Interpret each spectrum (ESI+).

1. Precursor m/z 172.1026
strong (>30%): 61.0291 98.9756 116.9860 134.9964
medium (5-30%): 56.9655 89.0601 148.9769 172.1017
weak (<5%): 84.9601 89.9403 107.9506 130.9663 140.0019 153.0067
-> Unknown. RT 41 s.

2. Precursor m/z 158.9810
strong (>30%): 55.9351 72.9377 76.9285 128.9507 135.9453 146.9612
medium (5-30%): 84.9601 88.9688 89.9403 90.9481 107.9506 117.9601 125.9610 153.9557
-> Reads as inorganic or metal-containing ion. RT 93 s.

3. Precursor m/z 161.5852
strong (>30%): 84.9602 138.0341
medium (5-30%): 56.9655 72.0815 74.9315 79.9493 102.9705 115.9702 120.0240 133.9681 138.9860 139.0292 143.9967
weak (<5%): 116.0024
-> Reads as inorganic or metal-containing ion. RT 200 s.

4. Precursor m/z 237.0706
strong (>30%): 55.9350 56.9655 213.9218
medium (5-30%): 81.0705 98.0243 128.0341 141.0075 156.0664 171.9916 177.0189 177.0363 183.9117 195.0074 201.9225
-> Fragments with one fitting formula: 128.0341 C5H6NO3+, 98.0243 C4H4NO2+, 81.0705 C6H9+. RT 289 s.

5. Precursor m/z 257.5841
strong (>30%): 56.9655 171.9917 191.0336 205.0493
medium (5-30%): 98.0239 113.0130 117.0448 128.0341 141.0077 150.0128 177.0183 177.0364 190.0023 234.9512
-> No confident match or formula. RT 292 s.

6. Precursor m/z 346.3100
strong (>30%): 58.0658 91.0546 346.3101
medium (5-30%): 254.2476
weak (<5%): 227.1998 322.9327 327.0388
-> Tentatively CC(=O)CCCCCCCCCCCC[N+](C)(C)Cc1ccccc1 or a related isomer (C23H40NO, [M]+). Class: Benzene and substituted derivatives. RT 327 s.
Structure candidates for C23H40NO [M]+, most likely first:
- CC(=O)CCCCCCCCCCCC[N+](C)(C)Cc1ccccc1: 0.62
- none of these: 0.38

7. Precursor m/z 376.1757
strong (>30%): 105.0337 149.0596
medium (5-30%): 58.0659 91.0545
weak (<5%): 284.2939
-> [M+NH4]+ of C20H22O6, probably Triethylene glycol dibenzoate, O=C(OCCOCCOCCOC(=O)c1ccccc1)c1ccccc1. Class: Benzene and substituted derivatives. RT 357 s.
Structure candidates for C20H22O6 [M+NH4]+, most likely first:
- Triethylene glycol dibenzoate, O=C(OCCOCCOCCOC(=O)c1ccccc1)c1ccccc1: 0.83
- none of these: 0.17

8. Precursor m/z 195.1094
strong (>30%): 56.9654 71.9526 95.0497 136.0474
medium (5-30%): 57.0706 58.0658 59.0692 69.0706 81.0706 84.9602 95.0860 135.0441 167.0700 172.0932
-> Fragments with one fitting formula: 95.0860 C7H11+, 81.0706 C6H9+, 69.0706 C5H9+. RT 367 s.

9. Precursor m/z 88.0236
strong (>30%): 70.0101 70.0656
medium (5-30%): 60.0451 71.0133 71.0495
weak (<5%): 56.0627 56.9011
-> Not annotated. RT 372 s.

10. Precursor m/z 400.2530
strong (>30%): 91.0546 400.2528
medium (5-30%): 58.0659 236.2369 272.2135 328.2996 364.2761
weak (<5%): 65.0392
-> Precursor loses HCl to 364.2761. Fragments with one fitting formula: 91.0546 C7H7+, 58.0659 C3H8N+. Commonly read as 91.0546 (benzyl or tropylium), though other structures fit. Tentative formulas, best first: C21H38NO4S+ (68% of fragment height). RT 382 s.

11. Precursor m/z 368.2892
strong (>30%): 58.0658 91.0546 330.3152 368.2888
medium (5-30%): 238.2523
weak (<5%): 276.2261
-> Best ion formula, uncertain: C23H41ClN+. The selected precursor is its M+2 isotope peak. RT 398 s.

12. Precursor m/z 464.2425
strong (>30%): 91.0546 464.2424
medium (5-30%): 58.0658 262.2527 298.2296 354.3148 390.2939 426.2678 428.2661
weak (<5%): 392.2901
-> Fragments with one fitting formula: 91.0546 C7H7+, 58.0658 C3H8N+. Commonly read as 91.0546 (benzyl or tropylium), though other structures fit. Tentative formulas, best first: C28H34NO5+ (57% of fragment height). The first would be C28H33NO5 as [M+H]+. RT 403 s.

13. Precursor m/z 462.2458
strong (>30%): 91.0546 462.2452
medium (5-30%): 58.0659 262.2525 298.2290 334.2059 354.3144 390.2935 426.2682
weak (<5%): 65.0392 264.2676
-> Fragments with one fitting formula: 91.0546 C7H7+, 58.0659 C3H8N+. Commonly read as 91.0546 (benzyl or tropylium), though other structures fit. RT 404 s.

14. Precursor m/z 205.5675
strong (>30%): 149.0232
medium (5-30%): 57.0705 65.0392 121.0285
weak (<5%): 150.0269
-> Unknown. RT 410 s.

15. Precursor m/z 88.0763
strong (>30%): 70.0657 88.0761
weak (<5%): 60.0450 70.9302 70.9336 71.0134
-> Precursor loses H2O to 70.0657, C2H4 to 60.0450. Likely formula C4H9NO ([M+H]+, ion C4H10NO+). A better scan would help confirm this. RT 417 s.
Structure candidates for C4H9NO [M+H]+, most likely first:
- 2-(1-Aziridinyl)ethanol, OCCN1CC1: 0.26
- pyrrolidin-3-ol, OC1CCNC1: 0.05
- 3-aminobutan-2-one, CC(=O)C(C)N: 0.04
- none of these: 0.65

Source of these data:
Acquired on: Q Exactive Plus
Preparation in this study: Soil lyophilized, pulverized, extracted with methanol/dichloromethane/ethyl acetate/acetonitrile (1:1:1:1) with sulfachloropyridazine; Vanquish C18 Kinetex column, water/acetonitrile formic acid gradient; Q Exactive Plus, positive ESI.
Run details: material: backyard soil; method: C18 reverse phase, positive mode, Q Exactive Plus; extract: methanol/dichloromethane/ethyl acetate/acetonitrile 1:1:1:1; state: MO; setting: city: Blue Springs
Dataset: Universtiy of Oklahoma USA soils 2019
Repository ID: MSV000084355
